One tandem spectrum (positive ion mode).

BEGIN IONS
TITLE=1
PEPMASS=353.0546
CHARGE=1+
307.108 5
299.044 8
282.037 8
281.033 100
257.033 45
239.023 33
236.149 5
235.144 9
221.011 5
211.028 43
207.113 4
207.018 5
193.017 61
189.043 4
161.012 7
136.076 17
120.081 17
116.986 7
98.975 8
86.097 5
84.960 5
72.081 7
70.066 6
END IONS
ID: Small ions: 136.076 C8H10NO+, 120.081 C8H10N+, 72.081 C4H10N+. Often a marker: 136.076 (tyrosine immonium), 120.081 (phenylalanine immonium); isomers are possible. Ranked ion formulas (unconfirmed): C13H13N4O6S+, score 0.44. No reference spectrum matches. RT = 40 s

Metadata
Organism or sample type: Homo sapiens
Mass spectrometer: Q Exactive
Study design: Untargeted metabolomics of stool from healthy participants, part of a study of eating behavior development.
Material: stool
Method: C18 RP-UHPLC, Q Exactive, positive mode
Clinical group: healthy
Extract: ethanol-water (9:1)
Data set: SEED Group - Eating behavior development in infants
Tags: Metabolomics
MassIVE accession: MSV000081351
